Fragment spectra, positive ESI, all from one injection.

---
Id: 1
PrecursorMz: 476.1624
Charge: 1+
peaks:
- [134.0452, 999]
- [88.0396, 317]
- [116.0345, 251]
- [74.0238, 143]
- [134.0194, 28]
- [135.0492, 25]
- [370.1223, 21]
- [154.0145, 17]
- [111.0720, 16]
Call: By mass alone: 116.0345 C4H6NO3+, 88.0396 C3H6NO2+, 74.0238 C2H4NO2+. RT 0.8 min. Energy setting: 30.

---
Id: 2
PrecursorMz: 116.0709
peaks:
- [70.0653, 999, "C4H8N+ pyrrolinium (proline/pyrrolidine immonium)"]
- [116.0709, 464, "C5H10NO2+ precursor"]
- [100.0759, 65]
- [71.0686, 29]
- [74.0239, 21]
- [74.9378, 13]
Call: [M+H]+ of C5H9NO2, probably Proline, O=C(O)C1CCCN1. Class: Carboxylic acids and derivatives. Estimated probability 0.78. RT 0.8 min. Energy setting: 30.
Ranked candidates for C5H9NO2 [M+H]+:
- Proline, O=C(O)C1CCCN1 (0.78)
- none of these (0.22)

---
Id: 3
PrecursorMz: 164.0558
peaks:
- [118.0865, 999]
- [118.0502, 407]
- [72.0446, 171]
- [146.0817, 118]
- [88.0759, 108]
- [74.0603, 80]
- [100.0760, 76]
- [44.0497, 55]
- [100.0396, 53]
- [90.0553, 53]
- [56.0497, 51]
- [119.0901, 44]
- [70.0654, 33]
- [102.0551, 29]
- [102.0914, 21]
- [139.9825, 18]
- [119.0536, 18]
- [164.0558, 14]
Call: Ion C5H10NO5+, likely [M+H]+ of C5H9NO5; structure open. Much of the strong signal is not assigned to this ion. The spectrum may be mixed. RT 0.8 min. Energy setting: 30.

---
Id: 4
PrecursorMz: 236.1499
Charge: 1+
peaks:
- [236.1500, 999, "C10H22NO5+ precursor"]
- [191.0231, 79]
- [58.0653, 51, "C3H8N+"]
- [60.0810, 40, "C3H10N+"]
- [85.0285, 38, "C4H5O2+"]
- [213.9232, 36]
- [87.0443, 31, "C4H7O2+"]
- [57.0337, 25, "C3H5O+"]
- [169.9334, 25]
- [73.0285, 23, "C3H5O2+"]
- [75.0443, 21, "C3H7O2+"]
- [149.0126, 20]
- [147.0312, 20]
- [59.0731, 17]
- [187.9767, 16]
- [186.9698, 15]
- [131.0707, 14, "C6H11O3+"]
- [126.0259, 13]
Call: Ion formula probably C10H22NO5+. This spectrum alone may not be enough to confirm it. Estimated probability 0.83. RT 0.8 min. Energy setting: 30.
Ranked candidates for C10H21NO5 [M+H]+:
- C[N+](C)(C)C(CCOCC(O)CO)C(=O)[O-] (0.53)
- none of these (0.47)

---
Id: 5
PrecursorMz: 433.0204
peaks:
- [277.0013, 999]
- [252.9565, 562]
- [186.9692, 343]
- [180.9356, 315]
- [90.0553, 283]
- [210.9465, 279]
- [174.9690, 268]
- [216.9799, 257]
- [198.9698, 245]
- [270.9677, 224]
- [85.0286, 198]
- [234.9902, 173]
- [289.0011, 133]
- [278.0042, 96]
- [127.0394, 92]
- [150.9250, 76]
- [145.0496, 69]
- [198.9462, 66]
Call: Losses from the precursor: C6H10O5 to 270.9677, C6H12O6 to 252.9565. By mass alone: 127.0394 C6H7O3+, 90.0553 C3H8NO2+, 85.0286 C4H5O2+. RT 0.8 min. Energy setting: 30.

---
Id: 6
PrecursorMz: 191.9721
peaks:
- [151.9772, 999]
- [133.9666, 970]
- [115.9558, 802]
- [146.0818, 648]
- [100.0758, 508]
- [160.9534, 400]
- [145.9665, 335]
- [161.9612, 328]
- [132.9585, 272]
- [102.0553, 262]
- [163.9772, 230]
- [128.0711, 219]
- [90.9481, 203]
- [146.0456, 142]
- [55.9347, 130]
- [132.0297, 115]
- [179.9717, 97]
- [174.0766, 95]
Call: Likely inorganic or metal-containing ion. A better scan would help confirm this. Estimated probability 0.78. RT 0.8 min. Energy setting: 30.

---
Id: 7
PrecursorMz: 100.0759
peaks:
- [100.0760, 999, "C5H10NO+ precursor"]
- [59.0605, 123]
- [72.0446, 121, "C3H6NO+ loss of C2H4"]
- [58.0653, 38, "C3H8N+ loss of C2H2O"]
- [43.0181, 22, "C2H3O+ loss of C3H7N"]
- [88.0356, 21]
- [42.0342, 20, "C2H4N+ loss of C3H6O"]
- [88.0047, 16]
- [72.0815, 15, "C4H10N+ loss of CO"]
- [55.0182, 14, "C3H3O+ loss of C2H7N"]
Call: The ion is C5H10NO+. Estimated probability 1.00. RT 0.8 min. Energy setting: 30.
Ranked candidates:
- 1-(azetidin-1-yl)ethanone, CC(=O)N1CCC1 as [M+H]+ (0.13)
- Butyl isocyanate, CCCCN=C=O as [M+H]+ (0.11)
- N-(3-hydroxypropyl)acetamide, CC(=O)NCCCO as [M+H-H2O]+ (0.03)
- none of these (0.73)

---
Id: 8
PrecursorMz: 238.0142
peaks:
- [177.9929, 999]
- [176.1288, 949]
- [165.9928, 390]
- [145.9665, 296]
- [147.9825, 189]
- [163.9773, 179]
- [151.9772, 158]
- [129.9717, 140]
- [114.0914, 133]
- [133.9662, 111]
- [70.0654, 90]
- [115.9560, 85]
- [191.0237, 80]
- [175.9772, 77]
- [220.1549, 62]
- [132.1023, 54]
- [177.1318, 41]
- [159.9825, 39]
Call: Likely inorganic or metal-containing ion. A better scan would help confirm this. Estimated probability 0.78. RT 0.8 min. Energy setting: 30.

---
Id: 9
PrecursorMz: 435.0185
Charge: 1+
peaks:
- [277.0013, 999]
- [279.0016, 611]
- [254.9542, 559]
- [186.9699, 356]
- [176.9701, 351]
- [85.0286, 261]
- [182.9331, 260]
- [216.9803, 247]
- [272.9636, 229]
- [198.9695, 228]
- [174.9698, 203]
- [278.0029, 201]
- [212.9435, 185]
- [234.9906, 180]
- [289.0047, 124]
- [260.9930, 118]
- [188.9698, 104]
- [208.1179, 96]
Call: Likely inorganic or metal-containing ion. Estimated probability 0.80. RT 0.8 min. Energy setting: 30.

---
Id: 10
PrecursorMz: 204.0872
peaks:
- [100.0760, 999, "C5H10NO+"]
- [138.0555, 425, "C7H8NO2+ loss of CH6O3"]
- [114.0552, 373, "C5H8NO2+ loss of C3H6O3"]
- [96.0446, 330, "C5H6NO+"]
- [126.0553, 304, "C6H8NO2+ loss of C2H6O3"]
- [149.0239, 284]
- [144.0660, 221, "C6H10NO3+ loss of C2H4O2"]
- [70.0654, 199, "C4H8N+"]
- [158.0817, 167, "C7H12NO3+ loss of CH2O2"]
- [84.0447, 159, "C4H6NO+"]
- [127.0395, 144, "C6H7O3+ loss of C2H7NO2"]
- [204.0850, 108, "C8H14NO5+ precursor"]
- [130.0866, 107, "C6H12NO2+ loss of C2H2O3"]
- [157.0975, 105]
- [98.0606, 90, "C5H8NO+"]
- [116.0709, 77, "C5H10NO2+ loss of C3H4O3"]
- [60.0446, 76, "C2H6NO+"]
- [168.0663, 72, "C8H10NO3+ loss of 2 H2O"]
Call: [M+H-H2O]+ of C8H15NO6; probably N-acetylglucosamine, CC(=O)NC1C(O)OC(CO)C(O)C1O or a near isomer. Class: Organooxygen compounds. Estimated probability 0.70. RT 0.8 min. Energy setting: 30.
Ranked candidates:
- N-acetylglucosamine, CC(=O)NC1C(O)OC(CO)C(O)C1O as [M+H-H2O]+ (0.48)
- CC(=O)NC1C2OCC(O2)C(O)C1O as [M+H]+ (0.06)
- CC1=NC2C(O1)OC(CO)C(O)C2O as [M+H]+ (0.06)
- none of these (0.40)

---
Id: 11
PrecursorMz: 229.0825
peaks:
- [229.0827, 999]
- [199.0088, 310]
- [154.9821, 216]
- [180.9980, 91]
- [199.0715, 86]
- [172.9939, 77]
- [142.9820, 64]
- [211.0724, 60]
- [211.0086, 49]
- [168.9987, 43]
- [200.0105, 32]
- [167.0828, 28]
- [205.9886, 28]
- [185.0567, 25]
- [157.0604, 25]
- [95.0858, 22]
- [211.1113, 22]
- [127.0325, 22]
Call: Losses from the precursor: H2O to 211.0724, CH2O to 199.0715. By mass alone: 95.0858 C7H11+. RT 0.8 min. Energy setting: 30.

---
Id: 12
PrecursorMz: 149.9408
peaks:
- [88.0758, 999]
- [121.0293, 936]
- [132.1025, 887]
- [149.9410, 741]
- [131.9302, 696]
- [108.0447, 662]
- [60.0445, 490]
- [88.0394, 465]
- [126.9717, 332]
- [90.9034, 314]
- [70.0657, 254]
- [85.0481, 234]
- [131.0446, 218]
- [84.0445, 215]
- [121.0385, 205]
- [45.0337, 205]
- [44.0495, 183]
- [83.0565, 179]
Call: Losses from the precursor: H2O to 131.9302. RT 0.8 min. Energy setting: 30.

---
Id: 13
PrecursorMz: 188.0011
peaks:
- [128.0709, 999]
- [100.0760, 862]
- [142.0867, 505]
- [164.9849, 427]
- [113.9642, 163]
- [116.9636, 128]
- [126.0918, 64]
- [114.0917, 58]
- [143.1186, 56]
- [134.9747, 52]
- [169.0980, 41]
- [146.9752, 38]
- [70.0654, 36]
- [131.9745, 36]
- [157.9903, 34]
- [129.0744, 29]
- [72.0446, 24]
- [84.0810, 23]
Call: Likely inorganic or metal-containing ion. A better scan would help confirm this. Estimated probability 0.78. The spectrum may be mixed. RT 0.8 min. Energy setting: 30.

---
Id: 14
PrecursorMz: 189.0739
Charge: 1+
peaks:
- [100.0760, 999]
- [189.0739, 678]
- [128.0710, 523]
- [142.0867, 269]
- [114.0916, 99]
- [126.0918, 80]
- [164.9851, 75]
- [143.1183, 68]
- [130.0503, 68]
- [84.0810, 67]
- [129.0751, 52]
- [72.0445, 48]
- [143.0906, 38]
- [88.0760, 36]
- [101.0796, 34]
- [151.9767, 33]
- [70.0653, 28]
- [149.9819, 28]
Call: Ion formula probably C6H14NaO5+. Another ion of the same compound would help confirm this. Much of the strong signal is not assigned to this ion. RT 0.9 min. Energy setting: 30.

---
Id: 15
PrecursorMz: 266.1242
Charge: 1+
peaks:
- [190.1080, 999, "C8H16NO4+ (piece *CCN(CCO)CCOCC(=O)O)"]
- [266.1245, 982, "C10H20NO7+ precursor"]
- [248.1136, 457, "C10H18NO6+ loss of H2O"]
- [146.0816, 159, "C6H12NO3+"]
- [114.0917, 130, "C6H12NO+"]
- [88.0761, 117, "C4H10NO+"]
- [100.0761, 98, "C5H10NO+"]
- [102.0916, 87, "C5H12NO+"]
- [70.0653, 87, "C4H8N+"]
- [103.0391, 76, "C4H7O3+ (piece *CCOCC(=O)O)"]
- [191.1114, 59]
- [146.1180, 56, "C7H16NO2+"]
- [123.1169, 45, "C9H15+"]
- [249.1167, 41]
- [164.0923, 32]
- [172.0970, 25]
- [202.1087, 18]
- [136.0610, 17]
Call: [M+H]+ of C10H19NO7, probably O=C(O)COCCN(CCO)CCOCC(=O)O. Class: Carboxylic acids and derivatives. Estimated probability 0.81. RT 0.9 min. Energy setting: 30.
Ranked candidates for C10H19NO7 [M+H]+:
- O=C(O)COCCN(CCO)CCOCC(=O)O (0.81)
- none of these (0.19)

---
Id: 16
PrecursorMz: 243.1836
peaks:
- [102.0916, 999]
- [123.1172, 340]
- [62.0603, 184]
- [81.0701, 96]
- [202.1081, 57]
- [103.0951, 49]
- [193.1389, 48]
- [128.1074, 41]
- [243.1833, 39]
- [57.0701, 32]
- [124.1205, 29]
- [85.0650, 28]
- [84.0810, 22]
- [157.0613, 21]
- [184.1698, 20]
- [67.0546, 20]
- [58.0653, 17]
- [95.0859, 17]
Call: Likely multiply charged ion. Another ion of the same compound would help confirm this. Estimated probability 0.90. RT 0.9 min. Energy setting: 30.

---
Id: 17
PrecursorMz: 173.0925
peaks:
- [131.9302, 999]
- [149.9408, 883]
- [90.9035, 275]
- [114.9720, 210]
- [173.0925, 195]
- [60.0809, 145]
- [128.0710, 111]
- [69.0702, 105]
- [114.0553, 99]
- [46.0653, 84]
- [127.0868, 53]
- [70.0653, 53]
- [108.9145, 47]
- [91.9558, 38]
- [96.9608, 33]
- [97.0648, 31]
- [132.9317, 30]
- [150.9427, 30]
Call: Ion formula probably C7H13N2O3+. This spectrum alone may not be enough to confirm it. Much of the strong signal is not assigned to this ion. The spectrum may be mixed. RT 0.9 min. Energy setting: 30.

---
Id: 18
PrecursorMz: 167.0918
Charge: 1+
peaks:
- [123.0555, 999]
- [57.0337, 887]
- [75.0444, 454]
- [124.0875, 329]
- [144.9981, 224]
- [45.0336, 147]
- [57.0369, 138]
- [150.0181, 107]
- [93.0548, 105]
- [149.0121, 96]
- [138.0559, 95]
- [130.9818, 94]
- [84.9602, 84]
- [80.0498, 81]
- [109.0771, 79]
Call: Ion C6H15O5+, likely [M+H]+ of C6H14O5; structure open. RT 0.9 min. Energy setting: 30.

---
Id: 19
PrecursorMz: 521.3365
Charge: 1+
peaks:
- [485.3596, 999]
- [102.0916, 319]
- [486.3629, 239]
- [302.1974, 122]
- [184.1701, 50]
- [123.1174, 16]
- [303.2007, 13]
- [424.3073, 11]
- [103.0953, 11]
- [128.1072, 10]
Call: Losses from the precursor: HCl to 485.3596. By mass alone: 102.0916 C5H12NO+. Formula candidates: C26H50ClN2O6+, score 0.33. RT 0.9 min. Energy setting: 30.

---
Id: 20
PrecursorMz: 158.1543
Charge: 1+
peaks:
- [158.1544, 999, "C9H20NO+ precursor"]
- [58.0653, 257, "C3H8N+"]
- [114.9718, 177]
- [100.0761, 74, "C5H10NO+ loss of C4H10"]
- [135.9458, 71]
- [55.9346, 70]
- [106.9923, 52]
- [123.1171, 52, "C9H15+ loss of H2O + NH3"]
- [125.0031, 51]
- [102.0917, 39, "C5H12NO+ loss of C4H8"]
- [85.0648, 28, "C5H9O+ loss of C4H11N"]
- [57.0702, 25, "C4H9+"]
- [96.9611, 23]
- [153.9565, 18]
- [117.9350, 15]
- [112.0873, 12]
- [107.9506, 12]
- [84.0444, 11]
Call: Ion C9H20NO+, likely [M+H]+ of C9H19NO; structure open. Estimated probability 0.73. RT 0.9 min. Energy setting: 30.
Ranked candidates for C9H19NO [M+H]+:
- 2,2,6,6-Tetramethyl-4-piperidinol, CC1(C)CC(O)CC(C)(C)N1 (0.37)
- 6-ethyl-2,2-dimethylpiperidin-4-ol, CCC1CC(O)CC(C)(C)N1 (0.05)
- none of these (0.58)

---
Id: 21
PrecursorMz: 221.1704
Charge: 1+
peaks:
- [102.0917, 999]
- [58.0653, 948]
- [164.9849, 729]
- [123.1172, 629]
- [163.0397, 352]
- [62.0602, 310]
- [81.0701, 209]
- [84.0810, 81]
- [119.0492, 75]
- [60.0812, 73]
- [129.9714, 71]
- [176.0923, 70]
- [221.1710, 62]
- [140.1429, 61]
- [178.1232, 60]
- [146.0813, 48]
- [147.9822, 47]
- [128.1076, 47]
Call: Likely multiply charged ion. Another ion of the same compound would help confirm this. Estimated probability 0.90. RT 0.9 min. Energy setting: 30.

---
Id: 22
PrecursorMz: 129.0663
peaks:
- [84.0446, 999, "C4H6NO+ loss of CH3NO"]
- [129.0663, 313, "C5H9N2O2+ precursor"]
- [84.0810, 25]
- [56.0497, 20]
- [114.9721, 15]
- [101.0713, 12]
Call: The ion is C5H9N2O2+. Class: Carboxylic acids and derivatives. Estimated probability 1.00. RT 0.9 min. Energy setting: 30.
Ranked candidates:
- Glutamine, NC(=O)CCC(N)C(=O)O as [M+H-H2O]+ (0.30)
- Pyroglutamic acid amide, NC(=O)C1CCC(=O)N1 as [M+H]+ (0.06)
- Isoglutamine, NC(=O)C(N)CCC(=O)O as [M+H-H2O]+ (0.05)
- none of these (0.59)

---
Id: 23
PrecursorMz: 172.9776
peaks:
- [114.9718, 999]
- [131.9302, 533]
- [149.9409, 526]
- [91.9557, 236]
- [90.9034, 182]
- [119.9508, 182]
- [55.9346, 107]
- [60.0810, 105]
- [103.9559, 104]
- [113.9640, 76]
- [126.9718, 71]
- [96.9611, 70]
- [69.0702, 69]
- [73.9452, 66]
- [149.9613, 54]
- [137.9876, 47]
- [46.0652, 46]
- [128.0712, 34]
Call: Likely inorganic or metal-containing ion. Estimated probability 0.80. RT 0.9 min. Energy setting: 30.

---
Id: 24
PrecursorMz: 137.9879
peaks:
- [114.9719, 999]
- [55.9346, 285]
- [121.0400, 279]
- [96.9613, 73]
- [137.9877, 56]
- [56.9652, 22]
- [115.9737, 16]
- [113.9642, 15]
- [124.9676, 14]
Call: Likely inorganic or metal-containing ion. Estimated probability 0.80. RT 0.9 min. Energy setting: 30.

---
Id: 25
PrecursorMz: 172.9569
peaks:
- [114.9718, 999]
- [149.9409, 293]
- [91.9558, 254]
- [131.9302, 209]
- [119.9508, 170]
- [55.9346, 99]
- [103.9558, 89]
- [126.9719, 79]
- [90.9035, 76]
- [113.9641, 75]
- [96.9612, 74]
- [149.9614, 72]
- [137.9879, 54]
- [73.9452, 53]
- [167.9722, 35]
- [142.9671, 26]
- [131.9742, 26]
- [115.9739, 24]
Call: Likely inorganic or metal-containing ion. Estimated probability 0.80. The spectrum may be mixed. RT 0.9 min. Energy setting: 30.

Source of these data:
MS platform: Thermo Orbitrap Exploris 120
This injection: treatment: thermophilic isolate inoculated, 55 C for 48 hours; group: thermophile; material: sterilized milk culture; method: positive ion mode; strain: isolate FR1; chromatography: Reversed phase; ACQUITY UPLC HSS T3 (150 x 2.1mm,1.8um)
Dataset: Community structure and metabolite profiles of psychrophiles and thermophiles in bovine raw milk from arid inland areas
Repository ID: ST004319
